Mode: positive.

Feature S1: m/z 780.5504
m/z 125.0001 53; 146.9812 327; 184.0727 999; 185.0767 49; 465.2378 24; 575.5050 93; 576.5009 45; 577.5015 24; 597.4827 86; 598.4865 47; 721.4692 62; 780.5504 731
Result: Tentative composition C42H80NNaO8P+. Class: Glycerophospholipids. tR 10.5 min.

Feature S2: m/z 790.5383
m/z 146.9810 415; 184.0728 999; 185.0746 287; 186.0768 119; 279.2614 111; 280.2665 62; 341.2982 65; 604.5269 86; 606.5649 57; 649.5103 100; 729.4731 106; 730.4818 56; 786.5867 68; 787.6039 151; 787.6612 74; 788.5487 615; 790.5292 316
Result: Assigned ions: 730.4818 C42H69NO7P+, 604.5269 C38H70NO4+. Tentative composition C45H77NO8P+. tR 10.6 min.

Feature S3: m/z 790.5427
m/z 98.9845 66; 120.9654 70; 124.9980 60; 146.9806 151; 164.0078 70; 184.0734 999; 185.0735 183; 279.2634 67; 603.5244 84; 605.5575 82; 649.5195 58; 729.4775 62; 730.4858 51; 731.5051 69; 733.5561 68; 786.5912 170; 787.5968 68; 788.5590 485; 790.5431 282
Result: Tentative composition C45H77NO8P+. This scan alone may not settle the call. tR 10.6 min.

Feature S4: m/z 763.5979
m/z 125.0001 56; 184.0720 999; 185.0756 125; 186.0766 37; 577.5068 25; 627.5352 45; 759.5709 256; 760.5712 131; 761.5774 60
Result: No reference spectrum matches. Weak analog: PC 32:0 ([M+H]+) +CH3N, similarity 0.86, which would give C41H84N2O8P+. No confident formula. tR 10.8 min.

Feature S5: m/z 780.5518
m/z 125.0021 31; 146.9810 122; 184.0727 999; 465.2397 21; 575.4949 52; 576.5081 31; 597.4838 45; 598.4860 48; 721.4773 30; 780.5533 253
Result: Tentative composition C42H80NNaO8P+. Class: Glycerophospholipids. tR 11.0 min.

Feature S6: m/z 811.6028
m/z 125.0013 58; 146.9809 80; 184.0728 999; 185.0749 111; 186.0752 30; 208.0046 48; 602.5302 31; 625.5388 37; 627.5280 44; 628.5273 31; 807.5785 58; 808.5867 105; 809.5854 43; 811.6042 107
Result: Probably PC 38:4, C46H84NO8P, as [M+H]+. The selected precursor is its M+1 isotope peak. tR 11.3 min.

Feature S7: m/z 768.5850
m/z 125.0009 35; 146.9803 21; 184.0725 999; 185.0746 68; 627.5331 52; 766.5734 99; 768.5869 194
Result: Probably PC O-36:4, C44H82NO7P, as [M+H]+. This scan alone may not settle the call. tR 11.4 min.

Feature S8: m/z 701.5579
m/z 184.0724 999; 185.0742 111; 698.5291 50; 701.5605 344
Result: Probably SM 34:2;O2, C39H77N2O6P, as [M+H]+. tR 11.4 min.

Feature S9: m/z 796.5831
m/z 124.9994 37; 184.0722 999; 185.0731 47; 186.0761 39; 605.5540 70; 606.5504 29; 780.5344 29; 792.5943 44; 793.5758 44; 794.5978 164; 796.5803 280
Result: Tentative composition C45H83NO8P+. Class: Glycerophospholipids. tR 11.5 min.

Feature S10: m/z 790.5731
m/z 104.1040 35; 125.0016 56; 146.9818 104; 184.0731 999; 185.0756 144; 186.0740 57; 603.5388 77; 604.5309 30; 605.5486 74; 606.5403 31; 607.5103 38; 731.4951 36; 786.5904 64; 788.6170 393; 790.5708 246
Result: Assigned ions: 186.0740 C6H13NNaO4+, 146.9818 C2H5NaO4P+. Tentative composition C44H82NNaO7P+. Class: Glycerophospholipids. tR 11.5 min.

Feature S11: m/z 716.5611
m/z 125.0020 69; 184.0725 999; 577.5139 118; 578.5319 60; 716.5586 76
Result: Likely formula C40H78NO7P ([M+H]+, ion C40H79NO7P+). Class: Glycerophospholipids. tR 11.5 min.

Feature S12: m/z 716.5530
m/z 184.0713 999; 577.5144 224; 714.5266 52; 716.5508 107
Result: Probably PC O-32:2, C40H78NO7P, as [M+H]+. tR 11.6 min.

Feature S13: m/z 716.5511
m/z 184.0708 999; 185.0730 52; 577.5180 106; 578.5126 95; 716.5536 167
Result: Tentative composition C40H79NO7P+. This scan alone may not settle the call. tR 11.6 min.

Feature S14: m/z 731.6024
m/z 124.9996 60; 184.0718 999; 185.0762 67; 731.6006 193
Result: Composition C41H84N2O6P+; not identified further. Class: Sphingolipids. This scan alone may not settle the call. tR 11.7 min.

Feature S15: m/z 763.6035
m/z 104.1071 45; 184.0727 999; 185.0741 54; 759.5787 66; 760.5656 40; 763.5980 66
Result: Probably PC 34:0, C42H84NO8P, as [M+H]+. The selected precursor is its M+1 isotope peak. tR 11.7 min.

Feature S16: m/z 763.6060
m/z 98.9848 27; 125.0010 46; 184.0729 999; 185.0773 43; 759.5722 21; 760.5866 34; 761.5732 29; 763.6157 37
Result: Probably PC 34:0, C42H84NO8P, as [M+H]+. The selected precursor is its M+1 isotope peak. tR 11.7 min.

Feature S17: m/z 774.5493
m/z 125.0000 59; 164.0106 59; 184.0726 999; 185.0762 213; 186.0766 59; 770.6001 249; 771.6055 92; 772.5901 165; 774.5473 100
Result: Tentative composition C45H77NO7P+. tR 11.8 min.

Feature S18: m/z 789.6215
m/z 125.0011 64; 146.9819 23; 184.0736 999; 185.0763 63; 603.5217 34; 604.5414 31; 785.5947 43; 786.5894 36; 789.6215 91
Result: A weak lead: PC 36:1, C44H86NO8P, [M+H]+. The selected precursor is its M+1 isotope peak. tR 11.9 min.

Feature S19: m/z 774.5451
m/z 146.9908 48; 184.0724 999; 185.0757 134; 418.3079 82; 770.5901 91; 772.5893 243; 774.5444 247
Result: Tentative composition C45H77NO7P+. Class: Glycerophospholipids. tR 12.0 min.

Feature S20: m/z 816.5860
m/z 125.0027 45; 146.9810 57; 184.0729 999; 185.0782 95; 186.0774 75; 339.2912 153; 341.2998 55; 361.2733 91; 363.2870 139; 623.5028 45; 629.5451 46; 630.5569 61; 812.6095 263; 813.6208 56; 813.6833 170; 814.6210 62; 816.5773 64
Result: Tentative composition C46H84NNaO7P+. Class: Glycerophospholipids. Another ion of the same compound would help confirm this. tR 12.3 min.

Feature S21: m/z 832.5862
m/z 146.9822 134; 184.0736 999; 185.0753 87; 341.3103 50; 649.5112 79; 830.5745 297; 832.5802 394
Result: A weak lead: PC 40:7, C48H82NO8P, [M+H]+. This scan alone may not settle the call. tR 12.5 min.

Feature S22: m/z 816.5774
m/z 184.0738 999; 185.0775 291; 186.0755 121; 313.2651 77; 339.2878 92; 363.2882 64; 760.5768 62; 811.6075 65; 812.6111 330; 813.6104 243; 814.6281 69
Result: Fragment formulas: 363.2882 C23H39O3+, 339.2878 C21H39O3+. A weak lead: PC 36:3;O2, C44H82NO10P, [M+H]+. tR 12.5 min.

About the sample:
Species: Homo sapiens
MS platform: maXis
Preparation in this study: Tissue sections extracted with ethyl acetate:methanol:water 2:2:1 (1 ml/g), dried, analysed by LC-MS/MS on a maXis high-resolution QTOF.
Clinical group: cystic fibrosis
Extract: ethyl acetate:methanol:water 2:2:1
Material: lung tissue
Dataset: Cystic Fibrosis Human lung tissue
MassIVE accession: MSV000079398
